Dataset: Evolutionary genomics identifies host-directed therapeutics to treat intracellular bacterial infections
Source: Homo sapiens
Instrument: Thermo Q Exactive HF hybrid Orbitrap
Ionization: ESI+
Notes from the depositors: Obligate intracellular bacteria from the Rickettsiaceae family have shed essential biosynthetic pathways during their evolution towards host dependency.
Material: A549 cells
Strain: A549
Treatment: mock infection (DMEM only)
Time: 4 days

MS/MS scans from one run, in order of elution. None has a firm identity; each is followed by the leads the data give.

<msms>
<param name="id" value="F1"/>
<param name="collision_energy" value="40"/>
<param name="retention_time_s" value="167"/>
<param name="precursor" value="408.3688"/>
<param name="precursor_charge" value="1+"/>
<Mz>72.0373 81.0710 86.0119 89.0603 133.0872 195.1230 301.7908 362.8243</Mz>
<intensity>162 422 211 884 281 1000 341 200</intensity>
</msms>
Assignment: Best ion formula, uncertain: C22H50NO5+. This scan alone may not settle the call.

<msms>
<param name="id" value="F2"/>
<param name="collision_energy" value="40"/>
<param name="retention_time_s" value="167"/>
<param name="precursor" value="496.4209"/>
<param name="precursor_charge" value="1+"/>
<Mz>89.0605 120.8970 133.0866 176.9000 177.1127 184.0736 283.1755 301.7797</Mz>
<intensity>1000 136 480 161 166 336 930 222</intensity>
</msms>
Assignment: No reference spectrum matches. Formula: undetermined. Small ions: 133.0866 C6H13O3+, 89.0605 C4H9O2+.

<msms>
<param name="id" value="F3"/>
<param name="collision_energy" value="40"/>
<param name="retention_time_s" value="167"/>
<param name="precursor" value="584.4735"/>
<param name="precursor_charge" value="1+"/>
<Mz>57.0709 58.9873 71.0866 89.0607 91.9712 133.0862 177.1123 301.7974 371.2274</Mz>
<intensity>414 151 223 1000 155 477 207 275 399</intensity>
<ann>"C4H9+" "" "C5H11+" "C4H9O2+" "" "C6H13O3+" "" "" ""</ann>
</msms>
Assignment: [M+NH4]+ of C30H62O9; a weak lead is CCCCCCCCCCCCCCOCCOCCOCCOCCOCCOCCOCCOCCO or something close to it. Likely class: Organooxygen compounds. Confidence 0.69.
Ranked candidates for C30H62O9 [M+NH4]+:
CCCCCCCCCCCCCCOCCOCCOCCOCCOCCOCCOCCOCCO 0.69
none of these 0.31

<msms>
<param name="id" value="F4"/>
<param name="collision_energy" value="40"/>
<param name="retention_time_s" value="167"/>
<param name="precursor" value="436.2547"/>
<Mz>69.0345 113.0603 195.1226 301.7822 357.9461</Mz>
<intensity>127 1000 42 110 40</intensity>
<ann>"C4H5O+" "C6H9O2+" "" "" ""</ann>
</msms>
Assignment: Tentatively C=C(C)C(=O)OCCOCCOCCOCCOCCOCCOC(=O)C(=C)C (C20H34O9, [M+NH4]+). Likely class: Carboxylic acids and derivatives. Confidence 0.67.
Ranked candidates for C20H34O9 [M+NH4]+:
C=C(C)C(=O)OCCOCCOCCOCCOCCOCCOC(=O)C(=C)C 0.67
none of these 0.33

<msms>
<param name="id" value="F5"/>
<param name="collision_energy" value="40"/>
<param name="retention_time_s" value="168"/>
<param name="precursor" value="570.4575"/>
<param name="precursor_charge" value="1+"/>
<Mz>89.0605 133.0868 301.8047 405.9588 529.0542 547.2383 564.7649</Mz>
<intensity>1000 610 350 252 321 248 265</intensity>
<ann>"C4H9O2+" "C6H13O3+" "" "" "" "" ""</ann>
</msms>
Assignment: Best ion formula, uncertain: C29H64NO9+. Confidence 0.55.

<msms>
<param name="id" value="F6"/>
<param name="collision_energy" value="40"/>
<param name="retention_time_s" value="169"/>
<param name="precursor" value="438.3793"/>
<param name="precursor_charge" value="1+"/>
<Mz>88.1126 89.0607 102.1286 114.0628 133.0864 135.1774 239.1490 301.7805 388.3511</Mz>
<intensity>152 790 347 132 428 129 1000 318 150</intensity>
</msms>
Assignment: Best ion formula, uncertain: C23H52NO6+. This scan alone may not settle the call.

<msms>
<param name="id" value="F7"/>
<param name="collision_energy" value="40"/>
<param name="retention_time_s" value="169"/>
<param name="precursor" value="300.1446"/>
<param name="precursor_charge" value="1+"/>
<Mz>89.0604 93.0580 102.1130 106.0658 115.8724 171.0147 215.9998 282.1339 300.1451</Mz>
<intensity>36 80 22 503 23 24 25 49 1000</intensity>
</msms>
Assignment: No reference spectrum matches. Tentative formulas, best first: C14H22NO6+ (59% of fragment height). Top candidate: [M+H]+ of C14H21NO6. If C14H22NO6+: main product ions: 106.0658 C7H8N+, 89.0604 C4H9O2+.

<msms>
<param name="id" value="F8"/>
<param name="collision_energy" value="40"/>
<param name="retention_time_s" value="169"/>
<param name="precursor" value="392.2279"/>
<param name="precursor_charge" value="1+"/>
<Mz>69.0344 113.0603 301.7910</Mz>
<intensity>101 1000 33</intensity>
<ann>"C4H5O+" "C6H9O2+" ""</ann>
</msms>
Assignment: [M+NH4]+ of C18H30O8; a weak lead is C=C(C)C(=O)OCCOCCOCCOCCOCCOC(=O)C(=C)C or something close to it. Confidence 0.52.
Ranked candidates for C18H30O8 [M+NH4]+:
C=C(C)C(=O)OCCOCCOCCOCCOCCOC(=O)C(=C)C 0.37
none of these 0.63

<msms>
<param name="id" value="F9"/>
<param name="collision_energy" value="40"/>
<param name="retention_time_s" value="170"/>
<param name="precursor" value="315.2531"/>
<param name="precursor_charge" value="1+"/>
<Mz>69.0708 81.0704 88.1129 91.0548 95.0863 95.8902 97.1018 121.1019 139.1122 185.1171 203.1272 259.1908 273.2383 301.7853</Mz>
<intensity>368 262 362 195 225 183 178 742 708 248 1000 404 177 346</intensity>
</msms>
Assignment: Composition C18H35O4+; not identified further. This scan alone may not settle the call.

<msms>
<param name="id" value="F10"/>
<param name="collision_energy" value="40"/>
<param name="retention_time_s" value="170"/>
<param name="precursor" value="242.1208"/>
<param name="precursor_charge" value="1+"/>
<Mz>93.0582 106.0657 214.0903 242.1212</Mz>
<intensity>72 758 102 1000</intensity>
<ann>"" "C7H8N+" "C10H16NO2S+ (loss of C2H4)" "C12H20NO2S+ precursor"</ann>
</msms>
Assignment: C12H20NO2S+; most likely C12H19NO2S as [M+H]+. No structure assigned. This scan alone may not settle the call. Confidence 0.73.

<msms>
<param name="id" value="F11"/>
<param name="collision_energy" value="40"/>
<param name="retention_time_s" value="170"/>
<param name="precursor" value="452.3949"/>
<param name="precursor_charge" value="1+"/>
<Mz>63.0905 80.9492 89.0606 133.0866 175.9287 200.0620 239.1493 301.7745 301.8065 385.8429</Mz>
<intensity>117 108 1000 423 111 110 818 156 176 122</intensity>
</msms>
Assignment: Composition C24H54NO6+; not identified further. This scan alone may not settle the call.

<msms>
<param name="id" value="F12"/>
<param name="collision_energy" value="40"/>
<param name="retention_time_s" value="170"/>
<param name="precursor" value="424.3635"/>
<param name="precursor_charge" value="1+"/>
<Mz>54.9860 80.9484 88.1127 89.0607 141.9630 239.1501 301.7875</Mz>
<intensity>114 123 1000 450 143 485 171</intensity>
<ann>"" "" "" "" "" "C10H23O6+" ""</ann>
</msms>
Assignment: Best ion formula, uncertain: C22H50NO6+. Confidence 0.87.

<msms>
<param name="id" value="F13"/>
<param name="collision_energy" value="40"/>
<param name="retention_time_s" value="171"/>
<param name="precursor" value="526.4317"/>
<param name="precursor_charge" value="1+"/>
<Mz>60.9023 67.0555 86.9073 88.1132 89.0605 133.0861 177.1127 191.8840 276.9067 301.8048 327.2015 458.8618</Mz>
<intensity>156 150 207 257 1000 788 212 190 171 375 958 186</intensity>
<ann>"" "C5H7+" "" "" "" "" "" "" "" "" "" ""</ann>
</msms>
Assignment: Best ion formula, uncertain: C27H60NO8+. This scan alone may not settle the call. Confidence 0.73.

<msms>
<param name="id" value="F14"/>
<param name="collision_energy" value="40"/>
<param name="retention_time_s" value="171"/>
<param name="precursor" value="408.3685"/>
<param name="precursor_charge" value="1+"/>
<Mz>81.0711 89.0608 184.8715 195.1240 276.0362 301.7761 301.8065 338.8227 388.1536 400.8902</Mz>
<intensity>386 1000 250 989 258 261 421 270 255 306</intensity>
<ann>"C6H9+" "" "" "C8H19O5+" "" "" "" "" "" ""</ann>
</msms>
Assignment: Best ion formula, uncertain: C22H50NO5+. Confidence 0.59.
Ranked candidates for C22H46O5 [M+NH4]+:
2-[2-[2-(2-tetradecoxyethoxy)ethoxy]ethoxy]ethanol, CCCCCCCCCCCCCCOCCOCCOCCOCCO 0.43
none of these 0.57

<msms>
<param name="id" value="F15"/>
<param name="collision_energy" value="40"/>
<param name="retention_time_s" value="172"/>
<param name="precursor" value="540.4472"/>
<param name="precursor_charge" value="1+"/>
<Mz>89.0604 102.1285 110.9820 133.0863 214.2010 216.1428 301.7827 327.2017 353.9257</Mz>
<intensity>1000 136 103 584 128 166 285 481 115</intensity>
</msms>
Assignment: Best ion formula, uncertain: C28H62NO8+. This scan alone may not settle the call. Confidence 0.70.
Ranked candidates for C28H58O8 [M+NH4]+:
CCCCCCCCCCCCCCOCCOCCOCCOCCOCCOCCOCCO 0.30
none of these 0.70

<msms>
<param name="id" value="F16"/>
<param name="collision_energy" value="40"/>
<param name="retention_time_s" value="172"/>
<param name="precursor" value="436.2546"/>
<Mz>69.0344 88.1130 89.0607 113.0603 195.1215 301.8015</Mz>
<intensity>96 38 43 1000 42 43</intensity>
<ann>"C4H5O+" "" "C4H9O2+" "C6H9O2+" "" ""</ann>
</msms>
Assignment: Tentatively C=C(C)C(=O)OCCOCCOCCOCCOCCOCCOC(=O)C(=C)C (C20H34O9, [M+NH4]+). Confidence 0.68.
Ranked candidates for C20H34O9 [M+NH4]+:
C=C(C)C(=O)OCCOCCOCCOCCOCCOCCOC(=O)C(=C)C 0.68
none of these 0.32

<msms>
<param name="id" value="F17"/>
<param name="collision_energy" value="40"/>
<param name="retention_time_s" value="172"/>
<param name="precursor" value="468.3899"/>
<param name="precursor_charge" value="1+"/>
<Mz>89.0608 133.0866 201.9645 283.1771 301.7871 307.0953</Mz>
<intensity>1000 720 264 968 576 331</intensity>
<ann>"" "" "" "C12H27O7+" "" ""</ann>
</msms>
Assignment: C24H54NO7+; most likely C24H50O7 as [M+NH4]+. No structure assigned. Confidence 0.74.
Ranked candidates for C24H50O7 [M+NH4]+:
Hexaethylene glycol monododecyl ether, CCCCCCCCCCCCOCCOCCOCCOCCOCCOCCO 0.14
CCCCCCCCCCC(C)OCCOCCOCCOCCOCCOCCO (in silico) 0.10
CC(C)CC(C)CC(CC(C)C)OCCOCCOCCOCCOCCOCCO 0.05
none of these 0.71

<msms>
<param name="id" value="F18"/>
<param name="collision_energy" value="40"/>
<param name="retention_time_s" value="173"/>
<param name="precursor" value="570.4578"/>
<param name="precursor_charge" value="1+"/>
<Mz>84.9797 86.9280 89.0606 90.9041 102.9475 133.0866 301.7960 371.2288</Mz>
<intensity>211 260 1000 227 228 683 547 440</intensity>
<ann>"" "" "C4H9O2+" "" "" "C6H13O3+" "" "C16H35O9+"</ann>
</msms>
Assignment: Best ion formula, uncertain: C29H64NO9+. Confidence 0.53.

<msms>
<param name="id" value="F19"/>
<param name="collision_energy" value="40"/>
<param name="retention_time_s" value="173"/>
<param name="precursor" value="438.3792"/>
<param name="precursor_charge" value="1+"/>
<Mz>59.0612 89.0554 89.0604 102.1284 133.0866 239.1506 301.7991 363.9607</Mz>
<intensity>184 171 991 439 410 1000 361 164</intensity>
<ann>"" "" "" "" "" "C10H23O6+" "" ""</ann>
</msms>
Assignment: Best ion formula, uncertain: C23H52NO6+. Confidence 0.75.

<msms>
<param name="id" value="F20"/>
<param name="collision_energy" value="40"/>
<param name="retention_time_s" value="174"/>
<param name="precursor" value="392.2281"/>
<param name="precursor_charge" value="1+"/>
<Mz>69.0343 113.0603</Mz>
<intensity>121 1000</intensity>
<ann>"C4H5O+" "C6H9O2+"</ann>
</msms>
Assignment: [M+NH4]+ of C18H30O8; a weak lead is C=C(C)C(=O)OCCOCCOCCOCCOCCOC(=O)C(=C)C or something close to it. Confidence 0.52.
Ranked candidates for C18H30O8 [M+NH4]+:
C=C(C)C(=O)OCCOCCOCCOCCOCCOC(=O)C(=C)C 0.37
none of these 0.63

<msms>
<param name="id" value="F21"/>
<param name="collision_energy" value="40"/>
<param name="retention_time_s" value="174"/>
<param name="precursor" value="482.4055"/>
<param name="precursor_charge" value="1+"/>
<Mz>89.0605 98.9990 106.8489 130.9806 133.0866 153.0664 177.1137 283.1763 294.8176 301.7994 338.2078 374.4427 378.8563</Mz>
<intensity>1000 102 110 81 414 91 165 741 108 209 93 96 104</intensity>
<ann>"" "" "" "" "" "" "" "C12H27O7+" "" "" "" "" ""</ann>
</msms>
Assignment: C25H56NO7+; most likely C25H52O7 as [M+NH4]+. No structure assigned. This scan alone may not settle the call. Confidence 0.91.
Ranked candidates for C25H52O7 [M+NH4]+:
CCCCCCCCCCCCCOCCOCCOCCOCCOCCOCCO 0.23
CCCCCCCCCCCC(C)OCCOCCOCCOCCOCCOCCO (in silico) 0.05
none of these 0.72

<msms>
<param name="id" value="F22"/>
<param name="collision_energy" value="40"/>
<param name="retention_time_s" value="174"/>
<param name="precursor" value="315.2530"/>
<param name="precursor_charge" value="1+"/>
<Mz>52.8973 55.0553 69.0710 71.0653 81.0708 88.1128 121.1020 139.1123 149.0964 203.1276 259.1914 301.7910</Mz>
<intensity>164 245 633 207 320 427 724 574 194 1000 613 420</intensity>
<ann>"" "C4H7+" "C5H9+" "" "C6H9+" "" "C9H13+" "C9H15O+" "C10H13O+" "" "C14H27O4+ (piece *OC(=O)CCCCCCCCC(=O)OCCCC)" ""</ann>
</msms>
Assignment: [M+H]+ of C18H34O4, probably Dibutyl sebacate, CCCCOC(=O)CCCCCCCCC(=O)OCCCC. Confidence 0.83.
Ranked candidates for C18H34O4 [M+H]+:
Dibutyl sebacate, CCCCOC(=O)CCCCCCCCC(=O)OCCCC 0.83
none of these 0.17

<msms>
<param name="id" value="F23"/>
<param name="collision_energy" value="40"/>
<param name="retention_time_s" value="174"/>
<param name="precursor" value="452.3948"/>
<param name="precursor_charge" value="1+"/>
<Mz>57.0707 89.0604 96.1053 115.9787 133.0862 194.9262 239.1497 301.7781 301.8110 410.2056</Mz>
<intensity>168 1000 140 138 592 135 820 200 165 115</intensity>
<ann>"C4H9+" "" "" "" "" "" "C10H23O6+" "" "" ""</ann>
</msms>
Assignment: [M+NH4]+ of C24H50O6; probably CCCCCCCCCCCCCCOCCOCCOCCOCCOCCO or a near isomer. Confidence 0.72.
Ranked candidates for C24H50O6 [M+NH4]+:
CCCCCCCCCCCCCCOCCOCCOCCOCCOCCO 0.72
none of these 0.28

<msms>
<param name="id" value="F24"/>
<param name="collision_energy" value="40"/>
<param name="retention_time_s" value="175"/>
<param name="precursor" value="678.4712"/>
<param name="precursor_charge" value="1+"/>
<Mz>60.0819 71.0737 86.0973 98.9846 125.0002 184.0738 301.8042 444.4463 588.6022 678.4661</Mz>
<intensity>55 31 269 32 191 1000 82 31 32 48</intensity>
<ann>"C3H10N+" "" "C5H12N+" "" "C2H6O4P+" "C5H15NO4P+" "" "" "" ""</ann>
</msms>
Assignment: C35H69NO9P+; most likely C35H68NO9P as [M+H]+. No structure assigned. Confidence 0.81.

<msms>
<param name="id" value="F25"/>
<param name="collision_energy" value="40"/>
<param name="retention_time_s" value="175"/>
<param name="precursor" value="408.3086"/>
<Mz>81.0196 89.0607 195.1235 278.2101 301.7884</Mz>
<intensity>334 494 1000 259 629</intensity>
<ann>"CH5O4+" "" "" "C15H29NNaO2+" ""</ann>
</msms>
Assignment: Best ion formula, uncertain: C22H43NNaO4+. Another ion of the same compound would help confirm this. Confidence 0.84. The spectrum may be mixed.

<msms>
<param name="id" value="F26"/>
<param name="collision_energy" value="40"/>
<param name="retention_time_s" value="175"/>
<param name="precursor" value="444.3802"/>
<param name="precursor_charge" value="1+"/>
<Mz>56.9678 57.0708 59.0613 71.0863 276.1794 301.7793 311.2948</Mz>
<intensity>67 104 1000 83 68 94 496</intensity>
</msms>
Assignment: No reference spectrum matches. Tentative formulas, best first: C24H50N3O4+ (63% of fragment height). Top candidate: [M+H]+ of C24H49N3O4. If C24H50N3O4+: fragments: 71.0863 C5H11+, 59.0613 C2H7N2+, 57.0708 C4H9+.

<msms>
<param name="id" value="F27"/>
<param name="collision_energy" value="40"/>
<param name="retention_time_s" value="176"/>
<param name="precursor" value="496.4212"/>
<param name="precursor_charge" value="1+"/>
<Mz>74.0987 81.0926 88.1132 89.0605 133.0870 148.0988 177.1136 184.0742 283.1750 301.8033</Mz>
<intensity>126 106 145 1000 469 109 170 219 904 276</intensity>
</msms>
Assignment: C26H58NO7+; most likely C26H54O7 as [M+NH4]+. No structure assigned. Confidence 0.88.
Ranked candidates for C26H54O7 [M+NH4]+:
3,6,9,12,15,18-Hexaoxadotriacontan-1-ol, CCCCCCCCCCCCCCOCCOCCOCCOCCOCCOCCO 0.30
CCCCCCCCCCCCC(C)OCCOCCOCCOCCOCCOCCO (in silico) 0.07
none of these 0.63

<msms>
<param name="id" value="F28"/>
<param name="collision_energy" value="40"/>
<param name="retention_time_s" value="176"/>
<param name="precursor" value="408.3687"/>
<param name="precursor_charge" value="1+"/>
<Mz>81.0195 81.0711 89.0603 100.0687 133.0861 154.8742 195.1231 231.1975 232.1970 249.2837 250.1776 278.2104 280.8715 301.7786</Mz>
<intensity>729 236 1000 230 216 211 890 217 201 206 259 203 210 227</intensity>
<ann>"CH5O4+" "C6H9+" "" "" "" "" "C8H19O5+" "" "" "" "" "" "" ""</ann>
</msms>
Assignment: C22H50NO5+; most likely C22H46O5 as [M+NH4]+. No structure assigned. This scan alone may not settle the call. Confidence 0.79. The spectrum may be mixed.
Ranked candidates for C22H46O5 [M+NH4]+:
2-[2-[2-(2-tetradecoxyethoxy)ethoxy]ethoxy]ethanol, CCCCCCCCCCCCCCOCCOCCOCCOCCO 0.24
none of these 0.76

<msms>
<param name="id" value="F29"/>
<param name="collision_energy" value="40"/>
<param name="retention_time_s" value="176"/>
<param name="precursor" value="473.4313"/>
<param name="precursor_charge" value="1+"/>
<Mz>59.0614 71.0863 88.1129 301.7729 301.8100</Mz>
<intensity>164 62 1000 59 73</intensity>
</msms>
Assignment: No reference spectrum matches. Tentative formulas, best first: C27H57N2O4+ (58% of fragment height). If C27H57N2O4+: main product ions: 88.1129 C5H14N+, 71.0863 C5H11+, 59.0614 C2H7N2+.
